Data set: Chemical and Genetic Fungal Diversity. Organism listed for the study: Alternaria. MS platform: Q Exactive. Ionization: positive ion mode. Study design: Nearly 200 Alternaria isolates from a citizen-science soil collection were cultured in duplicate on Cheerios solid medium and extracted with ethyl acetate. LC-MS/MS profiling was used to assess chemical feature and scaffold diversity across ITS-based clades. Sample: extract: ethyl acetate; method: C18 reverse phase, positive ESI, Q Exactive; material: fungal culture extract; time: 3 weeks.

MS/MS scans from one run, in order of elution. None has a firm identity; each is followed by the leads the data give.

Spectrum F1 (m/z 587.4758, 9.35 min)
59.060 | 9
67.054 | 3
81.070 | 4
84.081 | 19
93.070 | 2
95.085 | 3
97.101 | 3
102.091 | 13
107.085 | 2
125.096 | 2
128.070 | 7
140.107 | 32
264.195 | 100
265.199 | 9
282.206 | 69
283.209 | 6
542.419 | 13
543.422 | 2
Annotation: Mass differences fit C2H7N to 542.419. Small ions: 140.107 C8H14NO+, 128.070 C6H10NO2+, 102.091 C5H12NO+, 84.081 C5H10N+, 59.060 C2H7N2+. Often a marker: 84.081 (lysine or pipecolate immonium); isomers are possible. Candidate ion formulas, none certain: C36H63N2O4+ (score 0.27, explains 87%).

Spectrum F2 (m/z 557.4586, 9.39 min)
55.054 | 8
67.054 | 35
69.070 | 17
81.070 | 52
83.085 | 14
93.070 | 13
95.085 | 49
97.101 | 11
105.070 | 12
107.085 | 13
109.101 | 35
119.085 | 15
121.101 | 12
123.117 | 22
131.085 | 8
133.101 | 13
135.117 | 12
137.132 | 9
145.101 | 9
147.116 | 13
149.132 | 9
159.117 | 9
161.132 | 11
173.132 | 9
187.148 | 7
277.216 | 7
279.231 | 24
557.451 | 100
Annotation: Small ions: 173.132 C13H17+, 161.132 C12H17+, 159.117 C12H15+, 149.132 C11H17+, 147.116 C11H15+, 145.101 C11H13+, 137.132 C10H17+, 135.117 C10H15+, 133.101 C10H13+, 131.085 C10H11+, 123.117 C9H15+, 121.101 C9H13+, 119.085 C9H11+, 109.101 C8H13+, 107.085 C8H11+, 105.070 C8H9+, 97.101 C7H13+, 95.085 C7H11+, 93.070 C7H9+, 83.085 C6H11+, 81.070 C6H9+, 69.070 C5H9+, 67.054 C5H7+, 55.054 C4H7+.

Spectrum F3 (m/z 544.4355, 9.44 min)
67.054 | 5 [C5H7+]
70.065 | 3
81.070 | 11 [C6H9+]
84.081 | 31 [C5H10N+]
95.085 | 10 [C7H11+]
102.091 | 14 [C5H12NO+]
109.101 | 4 [C8H13+]
128.070 | 10 [C6H10NO2+]
140.107 | 19 [C8H14NO+]
150.091 | 5 [C9H12NO+]
152.107 | 4
168.101 | 5 [C9H14NO2+]
184.073 | 11 [C9H12O4+•]
190.122 | 3
208.169 | 6 [C13H22NO+]
236.200 | 13 [C15H26NO+]
246.185 | 21 [C16H24NO+]
248.200 | 6 [C16H26NO+]
262.180 | 18 [C16H24NO2+]
264.195 | 62 [C16H26NO2+]
265.199 | 10
266.211 | 20 [C16H28NO2+]
280.190 | 10 [C16H26NO3+]
282.206 | 100 [C16H28NO3+]
283.209 | 12
284.221 | 6 [C16H30NO3+]
288.157 | 5
346.270 | 4
Annotation: Ion formula probably C34H58NO4+. Another ion of the same compound would help confirm this. Confidence 0.81.

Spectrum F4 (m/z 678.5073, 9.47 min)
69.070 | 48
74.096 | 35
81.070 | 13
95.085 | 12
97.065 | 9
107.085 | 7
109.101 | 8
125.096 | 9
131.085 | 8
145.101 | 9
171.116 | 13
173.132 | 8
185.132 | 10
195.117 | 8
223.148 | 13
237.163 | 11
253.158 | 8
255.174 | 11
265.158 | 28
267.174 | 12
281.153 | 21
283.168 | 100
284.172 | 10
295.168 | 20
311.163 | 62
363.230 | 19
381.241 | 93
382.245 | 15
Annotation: Candidate ion formulas, none certain: C43H68NO5+ (score 0.72, explains 93%). If C43H68NO5+: assigned ions: 381.241 C25H33O3+, 363.230 C25H31O2+, 311.163 C20H23O3+, 295.168 C20H23O2+, 283.168 C19H23O2+, 281.153 C19H21O2+, 267.174 C19H23O+, 265.158 C19H21O+, 255.174 C18H23O+, 253.158 C18H21O+, 237.163 C18H21+, 223.148 C17H19+, 195.117 C15H15+, 185.132 C14H17+, 173.132 C13H17+, 171.116 C13H15+, 145.101 C11H13+, 131.085 C10H11+, 125.096 C8H13O+, 109.101 C8H13+, 107.085 C8H11+, 97.065 C6H9O+, 95.085 C7H11+, 81.070 C6H9+, 69.070 C5H9+.

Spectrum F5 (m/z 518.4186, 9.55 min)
55.054 | 2
67.054 | 2
81.070 | 2
84.081 | 31 [C5H10N+]
97.101 | 3
102.091 | 23 [C5H12NO+]
125.096 | 2
128.070 | 11 [C6H10NO2+]
138.091 | 2
140.107 | 52 [C8H14NO+]
141.110 | 2
238.179 | 4 [C14H24NO2+]
256.190 | 3
264.195 | 100 [C16H26NO2+]
265.198 | 9
282.206 | 65 [C16H28NO3+]
283.209 | 6
518.418 | 8 [precursor]
Annotation: Ion formula probably C32H56NO4+. Another ion of the same compound would help confirm this. Confidence 0.53.

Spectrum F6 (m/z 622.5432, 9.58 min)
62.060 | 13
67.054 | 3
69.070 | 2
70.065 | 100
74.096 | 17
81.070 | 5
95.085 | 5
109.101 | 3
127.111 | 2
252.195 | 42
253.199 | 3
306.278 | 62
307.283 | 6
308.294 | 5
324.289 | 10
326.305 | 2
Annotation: Small ions: 74.096 C4H12N+, 70.065 C4H8N+, 62.060 C2H8NO+. Often a marker: 70.065 (proline immonium); isomers are possible.

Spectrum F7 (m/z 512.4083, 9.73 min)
67.054 | 5 [C5H7+]
68.049 | 7 [C4H6N+]
70.065 | 27 [C4H8N+]
81.070 | 13 [C6H9+]
93.070 | 3
95.085 | 15 [C7H11+]
96.044 | 38 [C5H6NO+]
105.070 | 4 [C8H9+]
107.085 | 7 [C8H11+]
109.101 | 18 [C8H13+]
121.101 | 2
126.091 | 3
137.132 | 10 [C10H17+]
147.116 | 13 [C11H15+]
152.107 | 3
165.127 | 6 [C11H17O+]
178.159 | 3
234.185 | 100 [C15H24NO+]
235.188 | 7
252.195 | 28 [C15H26NO2+]
253.199 | 2
512.409 | 2 [precursor]
Annotation: Ion formula probably C33H54NO3+. Confidence 0.63.

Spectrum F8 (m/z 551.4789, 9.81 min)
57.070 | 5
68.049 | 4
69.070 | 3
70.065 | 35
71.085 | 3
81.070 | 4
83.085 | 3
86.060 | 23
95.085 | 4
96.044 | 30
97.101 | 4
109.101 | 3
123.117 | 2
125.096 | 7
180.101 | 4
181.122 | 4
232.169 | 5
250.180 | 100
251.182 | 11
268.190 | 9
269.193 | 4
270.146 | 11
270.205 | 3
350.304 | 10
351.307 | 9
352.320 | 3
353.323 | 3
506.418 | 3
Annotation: Small ions: 125.096 C8H13O+, 96.044 C5H6NO+, 86.060 C4H8NO+, 70.065 C4H8N+. Often a marker: 70.065 (proline immonium); isomers are possible.

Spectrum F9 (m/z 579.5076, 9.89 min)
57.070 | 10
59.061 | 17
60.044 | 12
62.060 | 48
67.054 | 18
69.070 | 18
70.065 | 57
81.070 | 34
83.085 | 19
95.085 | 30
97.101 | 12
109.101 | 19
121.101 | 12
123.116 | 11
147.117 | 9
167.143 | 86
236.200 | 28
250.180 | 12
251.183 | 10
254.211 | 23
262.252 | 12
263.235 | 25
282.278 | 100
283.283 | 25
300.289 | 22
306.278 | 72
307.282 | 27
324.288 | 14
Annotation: Candidate ion formulas, none certain: C35H67N2O4+ (score 0.61, explains 86%). If C35H67N2O4+: main product ions: 324.288 C20H38NO2+, 306.278 C20H36NO+, 300.289 C18H38NO2+, 282.278 C18H36NO+, 262.252 C18H32N+, 254.211 C15H28NO2+, 250.180 C15H24NO2+, 236.200 C15H26NO+, 167.143 C11H19O+, 147.117 C11H15+, 123.116 C9H15+, 121.101 C9H13+, 109.101 C8H13+, 97.101 C7H13+, 95.085 C7H11+, 83.085 C6H11+, 81.070 C6H9+, 70.065 C4H8N+, 69.070 C5H9+, 67.054 C5H7+, 62.060 C2H8NO+, 60.044 C2H6NO+, 59.061 C2H7N2+, 57.070 C4H9+.

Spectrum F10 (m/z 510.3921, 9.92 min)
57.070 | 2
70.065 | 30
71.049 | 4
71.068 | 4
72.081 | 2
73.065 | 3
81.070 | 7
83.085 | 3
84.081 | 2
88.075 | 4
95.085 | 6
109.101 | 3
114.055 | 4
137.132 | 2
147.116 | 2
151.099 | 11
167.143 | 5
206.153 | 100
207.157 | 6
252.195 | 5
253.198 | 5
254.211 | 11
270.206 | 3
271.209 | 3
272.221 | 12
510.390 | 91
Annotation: Candidate ion formulas, none certain: C33H52NO3+ (score 0.62, explains 85%). If C33H52NO3+: assigned ions: 272.221 C15H30NO3+, 254.211 C15H28NO2+, 252.195 C15H26NO2+, 206.153 C13H20NO+, 167.143 C11H19O+, 114.055 C5H8NO2+, 95.085 C7H11+, 88.075 C4H10NO+, 81.070 C6H9+, 70.065 C4H8N+.

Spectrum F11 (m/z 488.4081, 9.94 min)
70.065 | 5 [C4H8N+]
81.070 | 4
84.081 | 23 [C5H10N+]
95.085 | 8 [C7H11+]
96.044 | 8 [C5H6NO+]
102.091 | 26 [C5H12NO+]
109.101 | 4
123.080 | 7 [C8H11O+]
147.116 | 2
151.099 | 16 [C9H13NO+•]
206.153 | 100 [C13H20NO+]
207.157 | 7
224.164 | 78 [C13H22NO2+]
225.167 | 6
234.185 | 16 [C15H24NO+]
252.195 | 4 [C15H26NO2+]
488.409 | 3 [precursor]
Annotation: Ion formula probably C31H54NO3+. A better scan would help confirm this. Confidence 0.72.

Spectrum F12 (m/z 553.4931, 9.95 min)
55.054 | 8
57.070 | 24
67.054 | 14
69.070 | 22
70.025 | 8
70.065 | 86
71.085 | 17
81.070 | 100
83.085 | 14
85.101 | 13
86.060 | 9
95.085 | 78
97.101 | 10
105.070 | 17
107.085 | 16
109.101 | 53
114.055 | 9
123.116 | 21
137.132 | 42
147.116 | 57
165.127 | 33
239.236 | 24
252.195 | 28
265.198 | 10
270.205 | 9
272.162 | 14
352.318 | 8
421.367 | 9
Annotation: Candidate ion formulas, none certain: C33H65N2O4+ (score 0.53, explains 97%). If right, neutral C33H64N2O4, [M+H]+. If C33H65N2O4+: assigned ions: 421.367 C27H49O3+, 270.205 C15H28NO3+, 252.195 C15H26NO2+, 239.236 C16H31O+, 165.127 C11H17O+, 147.116 C11H15+, 137.132 C10H17+, 123.116 C9H15+, 114.055 C5H8NO2+, 109.101 C8H13+, 107.085 C8H11+, 105.070 C8H9+, 97.101 C7H13+, 95.085 C7H11+, 86.060 C4H8NO+, 85.101 C6H13+, 83.085 C6H11+, 81.070 C6H9+, 71.085 C5H11+, 70.065 C4H8N+, 69.070 C5H9+, 67.054 C5H7+, 57.070 C4H9+, 55.054 C4H7+.

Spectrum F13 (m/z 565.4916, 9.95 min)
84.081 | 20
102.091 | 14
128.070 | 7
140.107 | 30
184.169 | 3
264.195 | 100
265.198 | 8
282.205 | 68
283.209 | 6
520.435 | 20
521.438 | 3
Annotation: Mass differences fit C2H7N to 520.435. Candidate ion formulas, none certain: C34H65N2O4+ (score 0.75, explains 84%). If C34H65N2O4+: assigned ions: 520.435 C32H58NO4+, 282.205 C16H28NO3+, 264.195 C16H26NO2+, 140.107 C8H14NO+, 128.070 C6H10NO2+, 102.091 C5H12NO+, 84.081 C5H10N+.

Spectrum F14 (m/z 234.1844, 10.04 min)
67.054 | 8 [C5H7+]
68.049 | 10 [C4H6N+]
69.070 | 3 [C5H9+]
70.065 | 33 [C4H8N+]
81.070 | 17 [C6H9+]
83.085 | 2
93.070 | 4 [C7H9+]
95.085 | 20 [C7H11+]
96.044 | 65 [C5H6NO+]
105.070 | 6 [C8H9+]
107.085 | 9 [C8H11+]
109.101 | 23 [C8H13+]
119.085 | 2
125.083 | 3
126.091 | 4 [C7H12NO+]
137.132 | 11 [C10H17+ (loss of C5H7NO)]
147.117 | 15 [C11H15+ (loss of C4H9NO)]
152.106 | 7 [C9H14NO+ (loss of C6H10)]
157.101 | 2
161.095 | 2
165.127 | 6 [C11H17O+ (loss of C4H7N)]
166.121 | 2
175.111 | 2
185.096 | 2
189.090 | 2
191.070 | 11
217.085 | 5
234.185 | 100 [precursor]
Annotation: Likely formula C15H23NO ([M+H]+, ion C15H24NO+). Confidence 0.73.

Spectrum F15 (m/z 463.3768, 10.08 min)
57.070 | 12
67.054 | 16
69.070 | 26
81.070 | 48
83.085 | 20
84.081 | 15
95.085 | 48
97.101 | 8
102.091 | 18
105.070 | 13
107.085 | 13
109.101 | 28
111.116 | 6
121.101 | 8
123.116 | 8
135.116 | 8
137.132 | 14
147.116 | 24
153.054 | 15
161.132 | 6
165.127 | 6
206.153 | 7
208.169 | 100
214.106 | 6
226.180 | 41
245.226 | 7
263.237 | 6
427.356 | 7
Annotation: Small ions: 165.127 C11H17O+, 161.132 C12H17+, 153.054 C8H9O3+, 147.116 C11H15+, 137.132 C10H17+, 135.116 C10H15+, 123.116 C9H15+, 121.101 C9H13+, 111.116 C8H15+, 109.101 C8H13+, 107.085 C8H11+, 105.070 C8H9+, 102.091 C5H12NO+, 97.101 C7H13+, 95.085 C7H11+, 84.081 C5H10N+, 83.085 C6H11+, 81.070 C6H9+, 69.070 C5H9+, 67.054 C5H7+, 57.070 C4H9+. Often a marker: 84.081 (lysine or pipecolate immonium); isomers are possible.

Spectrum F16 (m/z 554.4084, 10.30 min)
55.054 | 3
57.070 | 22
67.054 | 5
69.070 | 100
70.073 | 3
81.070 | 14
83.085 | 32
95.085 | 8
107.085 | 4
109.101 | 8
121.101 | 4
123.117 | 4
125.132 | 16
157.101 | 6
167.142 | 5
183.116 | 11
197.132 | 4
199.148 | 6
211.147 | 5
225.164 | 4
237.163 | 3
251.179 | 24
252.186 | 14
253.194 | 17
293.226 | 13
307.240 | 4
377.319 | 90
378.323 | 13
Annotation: Small ions: 167.142 C11H19O+, 157.101 C12H13+, 125.132 C9H17+, 109.101 C8H13+, 95.085 C7H11+, 83.085 C6H11+, 81.070 C6H9+, 69.070 C5H9+, 67.054 C5H7+, 57.070 C4H9+. Candidate ion formulas, none certain: C37H52N3O+ (score 0.18, explains 93%).

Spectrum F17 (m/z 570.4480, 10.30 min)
57.070 | 2 [C4H9+]
67.054 | 1 [C5H7+]
69.070 | 2 [C5H9+]
70.065 | 11 [C4H8N+]
71.085 | 1 [C5H11+]
81.070 | 3 [C6H9+]
83.085 | 3 [C6H11+]
85.065 | 1 [C5H9O+]
85.101 | 1 [C6H13+]
95.085 | 3 [C7H11+]
97.101 | 1 [C7H13+]
109.101 | 2 [C8H13+]
121.101 | 1 [C9H13+]
123.116 | 1 [C9H15+]
128.070 | 2 [C6H10NO2+]
140.107 | 3 [C8H14NO+]
236.201 | 1 [C15H26NO+]
239.236 | 1 [C16H31O+]
258.183 | 1 [C15H25NNaO+]
261.219 | 2
266.211 | 3 [C16H28NO2+]
268.225 | 2
279.231 | 3 [C18H31O2+]
290.208 | 12 [C16H29NNaO2+]
291.212 | 1
297.241 | 1 [C18H33O3+]
538.423 | 3 [C33H57NNaO3+ (loss of CH4O)]
570.447 | 100 [precursor]
Annotation: Likely formula C34H61NO4 ([M+Na]+, ion C34H61NNaO4+). Another ion of the same compound would help confirm this. Confidence 0.79.

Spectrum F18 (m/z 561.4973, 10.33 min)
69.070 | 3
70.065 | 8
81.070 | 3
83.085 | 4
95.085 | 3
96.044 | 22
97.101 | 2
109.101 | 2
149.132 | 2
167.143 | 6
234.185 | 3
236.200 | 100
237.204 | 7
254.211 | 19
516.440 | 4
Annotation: Candidate ion formulas, none certain: C35H65N2O3+ (score 0.57, explains 92%). If right, neutral C35H64N2O3, [M+H]+. If C35H65N2O3+: peaks explained: 254.211 C15H28NO2+, 236.200 C15H26NO+, 167.143 C11H19O+, 96.044 C5H6NO+, 83.085 C6H11+, 70.065 C4H8N+.

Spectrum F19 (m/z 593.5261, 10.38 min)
55.054 | 13 [C4H7+]
67.054 | 36 [C5H7+]
69.070 | 38 [C5H9+]
70.065 | 48 [C4H8N+]
81.070 | 100 [C6H9+]
83.085 | 26 [C6H11+]
84.081 | 15 [C5H10N+]
93.070 | 18 [C7H9+]
95.085 | 71 [C7H11+]
97.101 | 23 [C7H13+]
105.070 | 15 [C8H9+]
107.085 | 23 [C8H11+]
109.101 | 50 [C8H13+]
121.101 | 27 [C9H13+]
123.117 | 21 [C9H15+]
135.116 | 18 [C10H15+]
137.132 | 27 [C10H17+]
140.107 | 26 [C8H14NO+]
147.116 | 45 [C11H15+]
149.132 | 13 [C11H17+]
165.127 | 17 [C11H17O+]
167.143 | 84 [C11H19O+]
194.117 | 17 [C11H16NO2+]
263.236 | 17 [C18H31O+]
264.195 | 70 [C16H26NO2+]
265.252 | 40 [C18H33O+]
282.205 | 41 [C16H28NO3+]
447.383 | 13 [C29H51O3+]
Annotation: Ion formula probably C36H69N2O4+. Another ion of the same compound would help confirm this. Confidence 0.56.
